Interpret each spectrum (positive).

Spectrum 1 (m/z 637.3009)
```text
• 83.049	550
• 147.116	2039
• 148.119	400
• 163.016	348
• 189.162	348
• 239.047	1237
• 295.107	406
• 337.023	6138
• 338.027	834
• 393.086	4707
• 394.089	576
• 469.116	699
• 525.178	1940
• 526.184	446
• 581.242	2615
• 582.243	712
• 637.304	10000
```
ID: Ion formula probably C33H51O8P2+. RT 15.9 min.
Peak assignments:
83.049: C5H7O+
147.116: C11H15+
163.016: C5H8O4P+
239.047: C11H12O4P+
295.107: C8H25O7P2+
337.023: C11H15O8P2+
393.086: C15H23O8P2+
469.116: C21H27O8P2+
525.178: C25H35O8P2+
581.242: C29H43O8P2+ (C4H8 lost)
637.304: C33H51O8P2+ (precursor)
Structure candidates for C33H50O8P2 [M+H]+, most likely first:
CC(C)(C)c1ccc(OP2(=O)OCC3(CO2)COP(=O)(Oc2ccc(C(C)(C)C)cc2C(C)(C)C)OC3)c(C(C)(C)C)c1 (0.47)
not listed (0.53)

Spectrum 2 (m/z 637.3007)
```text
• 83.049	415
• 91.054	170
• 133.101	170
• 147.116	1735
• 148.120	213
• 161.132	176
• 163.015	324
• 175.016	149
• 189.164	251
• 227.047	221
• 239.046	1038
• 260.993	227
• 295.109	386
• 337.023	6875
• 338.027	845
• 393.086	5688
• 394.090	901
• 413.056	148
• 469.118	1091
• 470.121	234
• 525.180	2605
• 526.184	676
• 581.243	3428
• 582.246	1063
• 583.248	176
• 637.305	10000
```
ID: Ion formula probably C33H51O8P2+. RT 15.7 min.
Peak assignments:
83.049: C5H7O+
147.116: C11H15+
163.015: C5H8O4P+
239.046: C11H12O4P+
295.109: C15H20O4P+
337.023: C11H15O8P2+
393.086: C15H23O8P2+
469.118: C21H27O8P2+
525.180: C25H35O8P2+
581.243: C29H43O8P2+ (C4H8 lost)
637.305: C33H51O8P2+ (precursor)
Structure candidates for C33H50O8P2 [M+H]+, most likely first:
CC(C)(C)c1ccc(OP2(=O)OCC3(CO2)COP(=O)(Oc2ccc(C(C)(C)C)cc2C(C)(C)C)OC3)c(C(C)(C)C)c1 (0.47)
not listed (0.53)

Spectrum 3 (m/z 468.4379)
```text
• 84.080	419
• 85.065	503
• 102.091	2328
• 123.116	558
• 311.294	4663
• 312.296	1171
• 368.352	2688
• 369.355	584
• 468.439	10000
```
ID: [M+H]+ of C29H57NO3; a weak lead is CCCCCCCCCCCCCCCCCC(=O)OCCN1C(C)(C)CC(O)CC1(C)C or something close to it. RT 15.2 min.
Peak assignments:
84.080: C5H10N+
85.065: C5H9O+
102.091: C5H12NO+
123.116: C9H15+
311.294: C20H39O2+
368.352: C23H46NO2+
468.439: C29H58NO3+ (precursor)
Structure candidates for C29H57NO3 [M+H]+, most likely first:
CCCCCCCCCCCCCCCCCC(=O)OCCN1C(C)(C)CC(O)CC1(C)C (0.60)
not listed (0.40)

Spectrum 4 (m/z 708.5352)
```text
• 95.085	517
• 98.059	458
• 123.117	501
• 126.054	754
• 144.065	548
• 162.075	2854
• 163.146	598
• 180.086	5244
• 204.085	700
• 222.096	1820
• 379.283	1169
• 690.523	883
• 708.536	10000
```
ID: [M+H]+ of C41H73NO8; best candidate, uncertain: Bacteriohopanetetrol carbapseudopentose ether, CC(CCC(O)C(O)C(O)COC1C(N)C(O)C(O)C1(O)CO)C1CCC2(C)C1CCC1(C)C2CCC2C3(C)CCCC(C)(C)C3CCC21C. RT 15.0 min.
Peak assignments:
95.085: C7H11+
98.059: C5H8NO+
123.117: C9H15+
126.054: C6H8NO2+
144.065: C6H10NO3+
162.075: C6H12NO4+
180.086: C6H14NO5+
204.085: C8H14NO5+
222.096: C8H16NO6+
379.283: C23H39O4+
708.536: C41H74NO8+ (precursor)
Structure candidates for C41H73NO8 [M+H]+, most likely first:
Bacteriohopanetetrol carbapseudopentose ether, CC(CCC(O)C(O)C(O)COC1C(N)C(O)C(O)C1(O)CO)C1CCC2(C)C1CCC1(C)C2CCC2C3(C)CCCC(C)(C)C3CCC21C (0.58)
Bacteriohopanetetrol glucosamine, CC(CCC(O)C(O)C(O)COC1OC(CO)C(O)C(O)C1N)C1CCC2(C)C1CCC1(C)C2CCC2C3(C)CCCC(C)(C)C3CCC21C (0.05)
not listed (0.37)

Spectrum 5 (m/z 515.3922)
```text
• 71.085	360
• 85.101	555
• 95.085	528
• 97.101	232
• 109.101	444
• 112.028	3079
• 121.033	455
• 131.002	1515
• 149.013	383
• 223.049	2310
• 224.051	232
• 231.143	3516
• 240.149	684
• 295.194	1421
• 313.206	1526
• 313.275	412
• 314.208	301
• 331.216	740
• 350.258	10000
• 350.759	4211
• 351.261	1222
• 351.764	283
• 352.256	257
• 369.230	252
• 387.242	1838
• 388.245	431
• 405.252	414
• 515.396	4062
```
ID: Low-mass fragments fit 95.085 C7H11+, 85.101 C6H13+. RT 14.6 min.

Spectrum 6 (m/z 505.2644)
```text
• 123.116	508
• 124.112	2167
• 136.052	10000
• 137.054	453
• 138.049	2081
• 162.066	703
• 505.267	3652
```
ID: Low-mass fragments fit 124.112 C8H14N+, 123.116 C9H15+. RT 14.9 min.

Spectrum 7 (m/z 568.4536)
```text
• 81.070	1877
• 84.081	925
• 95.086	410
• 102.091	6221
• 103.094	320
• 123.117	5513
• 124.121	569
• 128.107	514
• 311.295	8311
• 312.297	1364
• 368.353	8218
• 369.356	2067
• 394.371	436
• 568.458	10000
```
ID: Ion C33H62NO6+, likely [M+H]+ of C33H61NO6; structure open. Likely class: Fatty Acyls. RT 15.4 min.
Peak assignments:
81.070: C6H9+
84.081: C5H10N+
95.086: C7H11+
102.091: C5H12NO+
123.117: C9H15+
128.107: C7H14NO+
368.353: C23H46NO2+
568.458: C33H62NO6+ (precursor)
Structure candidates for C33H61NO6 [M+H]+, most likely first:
CCCCCCCCCCCCCCCCCC(=O)OCCN1C(C)(C)CC(OC(=O)CCC(=O)O)CC1(C)C (in silico) (0.22)
not listed (0.78)

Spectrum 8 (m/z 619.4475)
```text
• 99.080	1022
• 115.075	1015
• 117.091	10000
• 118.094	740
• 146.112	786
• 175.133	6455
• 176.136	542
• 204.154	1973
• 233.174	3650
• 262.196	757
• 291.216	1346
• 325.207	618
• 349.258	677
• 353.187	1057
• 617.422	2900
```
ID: Low-mass fragments fit 117.091 C6H13O2+, 115.075 C6H11O2+, 99.080 C6H11O+. RT 15.5 min.

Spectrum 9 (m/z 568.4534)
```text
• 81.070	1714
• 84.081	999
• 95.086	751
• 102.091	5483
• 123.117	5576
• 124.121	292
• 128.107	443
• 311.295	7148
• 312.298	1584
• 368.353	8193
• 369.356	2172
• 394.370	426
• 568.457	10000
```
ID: Ion C33H62NO6+, likely [M+H]+ of C33H61NO6; structure open. RT 15.4 min.

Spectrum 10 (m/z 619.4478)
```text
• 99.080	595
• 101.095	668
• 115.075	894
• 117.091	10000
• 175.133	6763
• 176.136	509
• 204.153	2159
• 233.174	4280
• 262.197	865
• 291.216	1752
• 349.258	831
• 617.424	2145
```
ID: Low-mass fragments fit 117.091 C6H13O2+, 115.075 C6H11O2+. Ranked ion formulas (unconfirmed): C32H63N2O9+, score 0.41; C35H64NaO7+, score 0.11. RT 15.5 min.

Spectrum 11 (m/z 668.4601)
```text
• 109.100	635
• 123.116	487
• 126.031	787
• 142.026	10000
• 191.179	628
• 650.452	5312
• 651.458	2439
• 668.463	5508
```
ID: Losses from the precursor: H2O to 650.452. Ranked ion formulas (unconfirmed): C37H67NO7P+, score 0.69; C39H67KNO5+, score 0.26. The first would be C37H66NO7P as [M+H]+. Assuming C37H67NO7P+: fragments: 650.452 C37H65NO6P+, 191.179 C14H23+, 142.026 C2H9NO4P+, 126.031 C2H9NO3P+, 123.116 C9H15+. RT 14.7 min.

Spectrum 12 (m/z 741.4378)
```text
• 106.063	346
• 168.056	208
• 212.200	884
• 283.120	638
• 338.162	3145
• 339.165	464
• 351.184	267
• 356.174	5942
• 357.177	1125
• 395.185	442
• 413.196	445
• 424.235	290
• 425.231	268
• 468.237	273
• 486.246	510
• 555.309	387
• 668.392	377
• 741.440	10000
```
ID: Ranked ion formulas (unconfirmed): C43H62N2NaO7+, score 0.12. RT 14.4 min.

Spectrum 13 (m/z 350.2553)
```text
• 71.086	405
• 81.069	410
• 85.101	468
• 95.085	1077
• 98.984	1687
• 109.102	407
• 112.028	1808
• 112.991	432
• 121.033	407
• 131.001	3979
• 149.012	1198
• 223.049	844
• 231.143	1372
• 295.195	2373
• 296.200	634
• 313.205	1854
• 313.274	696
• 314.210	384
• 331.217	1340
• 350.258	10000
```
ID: Low-mass fragments fit 95.085 C7H11+, 85.101 C6H13+, 81.069 C6H9+, 71.086 C5H11+. RT 14.7 min.

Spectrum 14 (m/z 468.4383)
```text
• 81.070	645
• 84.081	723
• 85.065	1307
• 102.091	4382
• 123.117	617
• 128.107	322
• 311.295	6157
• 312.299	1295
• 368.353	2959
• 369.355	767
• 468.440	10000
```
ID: [M+H]+ of C29H57NO3; a weak lead is CCCCCCCCCCCCCCCCCC(=O)OCCN1C(C)(C)CC(O)CC1(C)C or something close to it. Likely class: Fatty Acyls. RT 14.9 min.
Peak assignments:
81.070: C6H9+
84.081: C5H10N+
85.065: C5H9O+
102.091: C5H12NO+
123.117: C9H15+
128.107: C7H14NO+
311.295: C20H39O2+
468.440: C29H58NO3+ (precursor)
Structure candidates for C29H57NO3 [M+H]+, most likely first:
CCCCCCCCCCCCCCCCCC(=O)OCCN1C(C)(C)CC(O)CC1(C)C (0.59)
not listed (0.41)

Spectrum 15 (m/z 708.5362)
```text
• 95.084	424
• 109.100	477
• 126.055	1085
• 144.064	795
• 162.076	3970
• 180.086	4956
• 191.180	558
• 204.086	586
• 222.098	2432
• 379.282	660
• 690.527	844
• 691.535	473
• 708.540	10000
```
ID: [M+H]+ of C41H73NO8; best candidate, uncertain: Bacteriohopanetetrol carbapseudopentose ether, CC(CCC(O)C(O)C(O)COC1C(N)C(O)C(O)C1(O)CO)C1CCC2(C)C1CCC1(C)C2CCC2C3(C)CCCC(C)(C)C3CCC21C. RT 15.0 min.
Peak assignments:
126.055: C6H8NO2+
144.064: C6H10NO3+
162.076: C6H12NO4+
180.086: C6H14NO5+
191.180: C14H23+
204.086: C8H14NO5+
379.282: C23H39O4+
690.527: C41H72NO7+ (H2O lost)
708.540: C41H74NO8+ (precursor)
Structure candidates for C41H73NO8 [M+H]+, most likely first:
Bacteriohopanetetrol carbapseudopentose ether, CC(CCC(O)C(O)C(O)COC1C(N)C(O)C(O)C1(O)CO)C1CCC2(C)C1CCC1(C)C2CCC2C3(C)CCCC(C)(C)C3CCC21C (0.58)
Bacteriohopanetetrol glucosamine, CC(CCC(O)C(O)C(O)COC1OC(CO)C(O)C(O)C1N)C1CCC2(C)C1CCC1(C)C2CCC2C3(C)CCCC(C)(C)C3CCC21C (0.05)
not listed (0.37)

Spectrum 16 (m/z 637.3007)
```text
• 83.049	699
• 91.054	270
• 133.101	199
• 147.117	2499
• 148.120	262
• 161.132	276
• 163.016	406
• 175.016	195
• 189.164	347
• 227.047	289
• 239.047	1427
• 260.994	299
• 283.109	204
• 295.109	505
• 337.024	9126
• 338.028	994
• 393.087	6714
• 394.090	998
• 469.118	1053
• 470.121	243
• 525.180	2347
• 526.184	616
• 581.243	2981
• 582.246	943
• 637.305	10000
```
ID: Ion formula probably C33H51O8P2+. RT 15.7 min.
Peak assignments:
83.049: C5H7O+
147.117: C11H15+
163.016: C5H8O4P+
239.047: C11H12O4P+
295.109: C15H20O4P+
393.087: C15H23O8P2+
469.118: C21H27O8P2+
525.180: C25H35O8P2+
581.243: C29H43O8P2+ (C4H8 lost)
637.305: C33H51O8P2+ (precursor)
Structure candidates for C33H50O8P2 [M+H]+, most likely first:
CC(C)(C)c1ccc(OP2(=O)OCC3(CO2)COP(=O)(Oc2ccc(C(C)(C)C)cc2C(C)(C)C)OC3)c(C(C)(C)C)c1 (0.47)
not listed (0.53)

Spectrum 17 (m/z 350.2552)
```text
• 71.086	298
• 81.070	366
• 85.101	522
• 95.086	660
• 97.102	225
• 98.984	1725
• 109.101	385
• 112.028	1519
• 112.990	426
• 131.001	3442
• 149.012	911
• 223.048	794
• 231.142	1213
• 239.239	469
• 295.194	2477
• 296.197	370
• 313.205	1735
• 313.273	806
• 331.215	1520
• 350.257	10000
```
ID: Low-mass fragments fit 109.101 C8H13+, 97.102 C7H13+, 95.086 C7H11+, 85.101 C6H13+, 81.070 C6H9+, 71.086 C5H11+. RT 14.7 min.

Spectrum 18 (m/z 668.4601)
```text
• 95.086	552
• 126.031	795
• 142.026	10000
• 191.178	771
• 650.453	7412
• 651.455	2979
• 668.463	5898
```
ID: Losses from the precursor: H2O to 650.453. Ranked ion formulas (unconfirmed): C37H67NO7P+, score 0.48; C44H62NO4+, score 0.36; C39H67KNO5+, score 0.13. RT 14.7 min.

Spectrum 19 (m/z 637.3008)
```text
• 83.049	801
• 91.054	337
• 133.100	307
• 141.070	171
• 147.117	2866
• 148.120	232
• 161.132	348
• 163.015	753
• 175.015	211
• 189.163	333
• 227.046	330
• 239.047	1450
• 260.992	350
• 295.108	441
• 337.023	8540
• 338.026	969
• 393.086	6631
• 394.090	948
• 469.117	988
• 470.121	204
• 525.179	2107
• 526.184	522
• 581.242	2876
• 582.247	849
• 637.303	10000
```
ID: Ion formula probably C33H51O8P2+. RT 15.9 min.
Peak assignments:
83.049: C5H7O+
147.117: C11H15+
161.132: C12H17+
163.015: C5H8O4P+
239.047: C11H12O4P+
260.992: C5H11O8P2+
295.108: C15H20O4P+
337.023: C11H15O8P2+
393.086: C15H23O8P2+
469.117: C21H27O8P2+
525.179: C25H35O8P2+
581.242: C29H43O8P2+ (C4H8 lost)
637.303: C33H51O8P2+ (precursor)
Structure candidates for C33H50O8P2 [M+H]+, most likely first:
CC(C)(C)c1ccc(OP2(=O)OCC3(CO2)COP(=O)(Oc2ccc(C(C)(C)C)cc2C(C)(C)C)OC3)c(C(C)(C)C)c1 (0.47)
not listed (0.53)

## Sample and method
Organism or sample type: Burkholderia
Acquired on: impact
Run details: extract: ethyl acetate; strain: Burkholderia cenocepacia K56-2; genotype: wild type; medium: LB; time: 48 h
Project: Burkholderia trimethoprim LB
